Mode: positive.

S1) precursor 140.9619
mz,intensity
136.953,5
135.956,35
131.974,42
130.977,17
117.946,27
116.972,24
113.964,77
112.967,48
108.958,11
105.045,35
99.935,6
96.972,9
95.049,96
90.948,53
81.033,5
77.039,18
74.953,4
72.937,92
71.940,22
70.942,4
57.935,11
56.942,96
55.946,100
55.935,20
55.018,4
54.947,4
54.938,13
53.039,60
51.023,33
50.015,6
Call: Reads as inorganic or metal-containing ion. Estimated probability 0.80. The spectrum may be mixed. RT = 4.9 min CE 57.

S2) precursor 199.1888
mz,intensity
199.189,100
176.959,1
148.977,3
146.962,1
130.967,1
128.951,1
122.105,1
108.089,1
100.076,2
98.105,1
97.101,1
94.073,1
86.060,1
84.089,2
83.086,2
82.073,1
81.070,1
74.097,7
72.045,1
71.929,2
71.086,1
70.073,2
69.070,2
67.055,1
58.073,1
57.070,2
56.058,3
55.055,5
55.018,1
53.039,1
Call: By mass alone: 74.097 C4H12N+. RT = 4.9 min CE 57.

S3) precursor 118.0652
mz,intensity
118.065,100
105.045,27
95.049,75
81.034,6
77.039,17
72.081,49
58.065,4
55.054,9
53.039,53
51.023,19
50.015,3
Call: Ion formula C8H8N+; adduct and structure open. RT = 4.9 min CE 57.

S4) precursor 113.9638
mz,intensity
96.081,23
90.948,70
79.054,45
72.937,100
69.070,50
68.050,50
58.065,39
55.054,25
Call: Probably not a sample metabolite as such: iron adduct ion, FeC2H4NO+. Estimated probability 0.97. RT = 4.9 min CE 57.

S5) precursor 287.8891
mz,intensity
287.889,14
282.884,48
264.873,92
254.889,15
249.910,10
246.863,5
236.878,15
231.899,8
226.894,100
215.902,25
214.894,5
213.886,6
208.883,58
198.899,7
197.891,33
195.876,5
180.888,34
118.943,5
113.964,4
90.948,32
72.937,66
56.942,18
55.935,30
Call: Reads as inorganic or metal-containing ion. Estimated probability 0.80. RT = 4.9 min CE 57.

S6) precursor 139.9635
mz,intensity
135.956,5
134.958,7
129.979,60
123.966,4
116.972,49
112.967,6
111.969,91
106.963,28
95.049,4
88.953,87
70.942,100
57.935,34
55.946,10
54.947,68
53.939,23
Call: Reads as inorganic or metal-containing ion. Estimated probability 0.80. RT = 4.9 min CE 57.

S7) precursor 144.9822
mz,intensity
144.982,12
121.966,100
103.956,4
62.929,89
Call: Reads as inorganic or metal-containing ion. Estimated probability 0.80. RT = 4.9 min CE 57.

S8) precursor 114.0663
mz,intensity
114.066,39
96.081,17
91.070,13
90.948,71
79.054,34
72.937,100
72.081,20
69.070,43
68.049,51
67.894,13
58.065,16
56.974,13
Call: Ion formula probably C4H8N3O+. The spectrum may be mixed. RT = 4.9 min CE 57.

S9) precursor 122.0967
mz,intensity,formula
122.097,100,C8H12N+ (precursor)
107.073,9,C7H9N+•
107.000,5,
105.070,16,C8H9+ (NH3 lost)
95.050,5,
94.065,13,C6H8N+ (C2H4 lost)
80.892,5,
79.054,11,C6H7+ (C2H5N lost)
77.039,5,C6H5+ (C2H7N lost)
Call: Tentatively 2-Ethylaniline, CCc1ccccc1N (C8H11N, [M+H]+). Likely class: Benzene and substituted derivatives. Estimated probability 0.53. The spectrum may be mixed. RT = 4.9 min CE 57.
Ranked candidates for C8H11N [M+H]+: 2-Ethylaniline, CCc1ccccc1N: 0.53 | 3-ethylaniline, CCc1cccc(N)c1: 0.05 | 4-ethylaniline, CCc1ccc(N)cc1: 0.04 | none of these: 0.38

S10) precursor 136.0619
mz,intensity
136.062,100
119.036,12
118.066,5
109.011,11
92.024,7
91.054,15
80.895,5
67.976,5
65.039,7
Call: Ion formula C5H6N5+; adduct and structure open. RT = 4.9 min CE 57.

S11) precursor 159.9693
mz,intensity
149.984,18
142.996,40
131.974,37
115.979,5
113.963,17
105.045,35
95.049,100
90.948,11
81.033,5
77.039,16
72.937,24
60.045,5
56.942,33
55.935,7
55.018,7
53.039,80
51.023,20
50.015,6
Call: Mass differences fit CO to 131.974, CH2O2 to 113.963. RT = 4.9 min CE 57.

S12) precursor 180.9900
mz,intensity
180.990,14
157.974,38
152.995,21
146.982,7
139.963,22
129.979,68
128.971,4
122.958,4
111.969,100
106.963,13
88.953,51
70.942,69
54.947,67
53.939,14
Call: Reads as inorganic or metal-containing ion. Estimated probability 0.80. RT = 4.9 min CE 57.

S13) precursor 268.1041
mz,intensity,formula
268.104,24,C10H14N5O4+ (precursor)
137.046,4,C5H5N4O+
136.062,100,C5H6N5+ protonated adenine
119.035,8,C5H3N4+
Call: [M+H]+ of C10H13N5O4, probably Adenosine, Nc1ncnc2c1ncn2C1OC(CO)C(O)C1O. Likely class: Purine nucleosides. Estimated probability 0.84. RT = 5.0 min CE 57.
Ranked candidates for C10H13N5O4 [M+H]+: Adenosine, Nc1ncnc2c1ncn2C1OC(CO)C(O)C1O: 0.84 | none of these: 0.16

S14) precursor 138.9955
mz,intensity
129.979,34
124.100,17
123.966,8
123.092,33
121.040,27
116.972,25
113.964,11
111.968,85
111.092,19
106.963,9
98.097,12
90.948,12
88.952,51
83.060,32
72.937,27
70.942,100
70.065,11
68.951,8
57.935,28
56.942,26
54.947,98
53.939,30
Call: Reads as inorganic or metal-containing ion. Estimated probability 0.80. RT = 4.9 min CE 57.

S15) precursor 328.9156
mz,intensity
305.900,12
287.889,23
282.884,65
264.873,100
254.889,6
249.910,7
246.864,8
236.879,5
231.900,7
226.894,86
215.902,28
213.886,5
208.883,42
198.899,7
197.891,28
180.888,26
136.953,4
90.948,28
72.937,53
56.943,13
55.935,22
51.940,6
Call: Reads as inorganic or metal-containing ion. Estimated probability 0.80. RT = 4.9 min CE 57.

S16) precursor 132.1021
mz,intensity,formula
108.914,9,
90.903,45,
86.097,100,C5H12N+ (CH2O2 lost)
69.070,6,C5H9+ (CH5NO2 lost)
Call: Tentatively Leucine, CC(C)CC(N)C(=O)O or a related isomer (C6H13NO2, [M+H]+). Likely class: Carboxylic acids and derivatives. Estimated probability 0.55. RT = 4.9 min CE 57.
Ranked candidates for C6H13NO2 [M+H]+: Leucine, CC(C)CC(N)C(=O)O: 0.55 | Isoleucine, CCC(C)C(N)C(=O)O: 0.10 | none of these: 0.35

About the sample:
Species named by the depositors: Eggerthella lenta
Acquired on: Thermo Q Exactive HF hybrid Orbitrap
Sample metadata: material: Bacterial culture supernatant; sample: R_2243_TP4i_3; strain: 2243; time: 56; time point: TP4
Project: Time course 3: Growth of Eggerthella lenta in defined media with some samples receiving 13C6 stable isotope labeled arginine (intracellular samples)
